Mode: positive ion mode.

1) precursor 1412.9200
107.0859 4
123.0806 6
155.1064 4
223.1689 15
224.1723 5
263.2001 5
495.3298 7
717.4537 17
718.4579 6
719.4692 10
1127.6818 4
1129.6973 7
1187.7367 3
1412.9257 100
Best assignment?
Fragments with one fitting formula: 107.0859 C8H11+. Formula: undetermined. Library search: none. It comes off at 1283 s.

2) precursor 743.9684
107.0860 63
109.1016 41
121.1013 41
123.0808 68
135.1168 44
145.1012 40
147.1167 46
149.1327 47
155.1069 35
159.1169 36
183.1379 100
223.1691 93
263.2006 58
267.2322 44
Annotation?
Fragments with one fitting formula: 159.1169 C12H15+, 149.1327 C11H17+, 147.1167 C11H15+, 145.1012 C11H13+, 135.1168 C10H15+, 123.0808 C8H11O+, 121.1013 C9H13+, 109.1016 C8H13+, 107.0860 C8H11+. Formula: undetermined. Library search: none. It comes off at 1285 s.

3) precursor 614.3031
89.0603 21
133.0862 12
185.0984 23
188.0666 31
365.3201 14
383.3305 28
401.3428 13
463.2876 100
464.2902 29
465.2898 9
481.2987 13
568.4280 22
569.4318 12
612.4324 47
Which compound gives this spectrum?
Fragments with one fitting formula: 89.0603 C4H9O2+. Possible markers: 89.0603 (polyethylene glycol unit). Formula: undetermined. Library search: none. It comes off at 1286 s.

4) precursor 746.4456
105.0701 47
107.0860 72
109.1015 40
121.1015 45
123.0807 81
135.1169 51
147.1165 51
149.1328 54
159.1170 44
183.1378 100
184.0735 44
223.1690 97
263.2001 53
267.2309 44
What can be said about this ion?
Fragments with one fitting formula: 159.1170 C12H15+, 149.1328 C11H17+, 135.1169 C10H15+, 121.1015 C9H13+, 109.1015 C8H13+, 107.0860 C8H11+, 105.0701 C8H9+. Formula: undetermined. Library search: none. It comes off at 1287 s.

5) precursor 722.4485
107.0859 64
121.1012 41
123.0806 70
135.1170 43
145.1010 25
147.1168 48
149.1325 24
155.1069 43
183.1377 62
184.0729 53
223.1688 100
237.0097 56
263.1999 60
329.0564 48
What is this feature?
Fragments with one fitting formula: 149.1325 C11H17+, 147.1168 C11H15+, 135.1170 C10H15+, 121.1012 C9H13+, 107.0859 C8H11+. Formula: undetermined. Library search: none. It comes off at 1293 s.

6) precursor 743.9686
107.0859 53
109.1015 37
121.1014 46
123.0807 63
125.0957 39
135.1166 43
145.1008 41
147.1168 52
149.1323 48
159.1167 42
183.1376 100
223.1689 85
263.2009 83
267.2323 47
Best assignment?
Fragments with one fitting formula: 159.1167 C12H15+, 147.1168 C11H15+, 121.1014 C9H13+, 109.1015 C8H13+, 107.0859 C8H11+. Formula: undetermined. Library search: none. It comes off at 1306 s.

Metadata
Organism: Theonella swinhoei
MS platform: Q Exactive
Study design: Extracts of Theonella swinhoei (white chemotype) sponges from Israel and Japan were analysed by LC-MS to study production of theonellamide peptides. Runs cover whole sponge, separated cell fractions and different extraction or acquisition settings.
Preparation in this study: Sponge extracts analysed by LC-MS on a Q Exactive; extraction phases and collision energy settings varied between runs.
Material: sponge tissue
Project: Theonella swinhoei (white chemotype)
